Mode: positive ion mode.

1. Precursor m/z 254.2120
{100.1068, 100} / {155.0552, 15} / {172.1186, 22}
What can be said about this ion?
Ion formula probably C15H28NO2+. Much of the strong signal is not assigned to this ion. Retention 576 s.

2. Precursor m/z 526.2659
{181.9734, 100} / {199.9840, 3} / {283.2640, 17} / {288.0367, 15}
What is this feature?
Formula candidates: C27H44NO5S2+ (score 0.24, explains 95%). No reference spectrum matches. Retention 758 s.

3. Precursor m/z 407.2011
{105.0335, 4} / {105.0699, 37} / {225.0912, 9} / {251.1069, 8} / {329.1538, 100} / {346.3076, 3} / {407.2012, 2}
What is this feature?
Neutral losses: C6H6 to 329.1538. Formula candidates: C29H27O2+ (score 0.83, explains 83%). Assuming C29H27O2+: main product ions: 329.1538 C23H21O2+, 251.1069 C17H15O2+, 225.0912 C15H13O2+, 105.0699 C8H9+, 105.0335 C7H5O+. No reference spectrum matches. Retention 596 s.

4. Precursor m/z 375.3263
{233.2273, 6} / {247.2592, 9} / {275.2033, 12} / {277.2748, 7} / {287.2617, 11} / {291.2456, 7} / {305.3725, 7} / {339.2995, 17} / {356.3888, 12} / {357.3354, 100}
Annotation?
The ion is C25H43O2+. A better scan would help confirm this. Much of the strong signal is not assigned to this ion. Retention 612 s.

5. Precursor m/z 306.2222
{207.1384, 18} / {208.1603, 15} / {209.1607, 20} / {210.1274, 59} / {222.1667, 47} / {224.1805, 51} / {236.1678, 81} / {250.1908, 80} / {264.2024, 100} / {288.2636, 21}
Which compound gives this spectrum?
Ion formula probably C22H28N+. A better scan would help confirm this. Much of the strong signal is not assigned to this ion. Retention 636 s.

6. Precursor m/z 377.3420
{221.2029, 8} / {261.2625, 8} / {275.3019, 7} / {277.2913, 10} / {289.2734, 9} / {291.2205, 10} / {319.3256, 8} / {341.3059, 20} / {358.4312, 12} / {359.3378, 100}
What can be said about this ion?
The ion is C25H45O2+. A better scan would help confirm this. Much of the strong signal is not assigned to this ion. Retention 654 s.

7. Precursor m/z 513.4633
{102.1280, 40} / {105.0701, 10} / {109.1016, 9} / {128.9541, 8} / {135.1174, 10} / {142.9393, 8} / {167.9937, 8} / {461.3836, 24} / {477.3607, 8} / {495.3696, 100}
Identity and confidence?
Fragments with one fitting formula: 135.1174 C10H15+, 109.1016 C8H13+, 105.0701 C8H9+, 102.1280 C6H16N+. Formula: undetermined. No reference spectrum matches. Retention 579 s.

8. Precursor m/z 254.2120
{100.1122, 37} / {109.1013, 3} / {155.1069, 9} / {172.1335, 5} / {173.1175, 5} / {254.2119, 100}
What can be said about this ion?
Ion formula probably C15H28NO2+. Retention 606 s.
Peak assignments: m/z 100.1122 C6H14N+ (loss of C9H14O2); m/z 109.1013 C8H13+ (loss of C7H15NO2); m/z 155.1069 C9H15O2+ (loss of C6H13N); m/z 172.1335 C9H18NO2+ (loss of C6H10); m/z 254.2119 C15H28NO2+ precursor

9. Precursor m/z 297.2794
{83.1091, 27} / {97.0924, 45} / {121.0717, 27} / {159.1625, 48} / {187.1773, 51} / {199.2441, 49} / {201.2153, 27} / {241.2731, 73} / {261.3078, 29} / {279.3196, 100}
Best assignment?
Ion formula probably C19H37O2+. A better scan would help confirm this. Much of the strong signal is not assigned to this ion. Retention 673 s.

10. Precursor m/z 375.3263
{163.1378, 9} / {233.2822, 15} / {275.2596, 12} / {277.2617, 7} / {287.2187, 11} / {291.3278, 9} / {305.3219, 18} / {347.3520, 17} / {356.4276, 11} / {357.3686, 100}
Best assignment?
The ion is C25H43O2+. A better scan would help confirm this. Much of the strong signal is not assigned to this ion. Retention 658 s.

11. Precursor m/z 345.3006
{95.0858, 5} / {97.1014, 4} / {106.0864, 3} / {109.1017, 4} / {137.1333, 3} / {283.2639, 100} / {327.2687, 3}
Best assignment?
Likely 2-(2-hydroxyethoxy)ethyl hexadecanoate, CCCCCCCCCCCCCCCC(=O)OCCOCCO or a close isomer (C20H40O4, [M+H]+). Class: Fatty Acyls. Retention 627 s.
Ranked candidates for C20H40O4 [M+H]+: 2-(2-hydroxyethoxy)ethyl hexadecanoate, CCCCCCCCCCCCCCCC(=O)OCCOCCO 0.75; other 0.25
Peak assignments: m/z 95.0858 C7H11+; m/z 97.1014 C7H13+; m/z 109.1017 C8H13+; m/z 283.2639 C18H35O2+ (loss of C2H6O2)

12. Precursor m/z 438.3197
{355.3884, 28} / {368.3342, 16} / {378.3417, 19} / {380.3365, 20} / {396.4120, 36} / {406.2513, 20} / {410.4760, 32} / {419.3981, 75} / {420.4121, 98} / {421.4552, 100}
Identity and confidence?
Ion formula probably C23H45NNaO5+. Another ion of the same compound would help confirm this. Much of the strong signal is not assigned to this ion. Retention 680 s.

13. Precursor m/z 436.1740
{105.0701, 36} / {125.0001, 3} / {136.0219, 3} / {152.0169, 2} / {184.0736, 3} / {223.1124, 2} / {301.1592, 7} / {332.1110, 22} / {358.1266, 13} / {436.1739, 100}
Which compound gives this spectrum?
Neutral losses: C6H6 to 358.1266. Fragments with one fitting formula: 105.0701 C8H9+. Formula: undetermined. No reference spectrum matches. Retention 564 s.

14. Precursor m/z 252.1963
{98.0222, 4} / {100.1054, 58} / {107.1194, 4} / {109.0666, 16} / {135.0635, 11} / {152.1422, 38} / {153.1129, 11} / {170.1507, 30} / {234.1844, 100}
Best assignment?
Ion formula probably C15H26NO2+. Retention 600 s.

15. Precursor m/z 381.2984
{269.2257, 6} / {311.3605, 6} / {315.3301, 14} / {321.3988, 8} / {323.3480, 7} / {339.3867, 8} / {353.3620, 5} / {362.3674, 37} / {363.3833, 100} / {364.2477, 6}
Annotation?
Ion formula probably C21H42NaO4+. Another ion of the same compound would help confirm this. Much of the strong signal is not assigned to this ion. Retention 674 s.

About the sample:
Species: Homo sapiens
MS platform: LTQ Orbitrap Velos
Strain: HEK293T
Material: cells
Time: 48 h
Treatment: viral protein NSP5 C145A mutant plasmid
Title: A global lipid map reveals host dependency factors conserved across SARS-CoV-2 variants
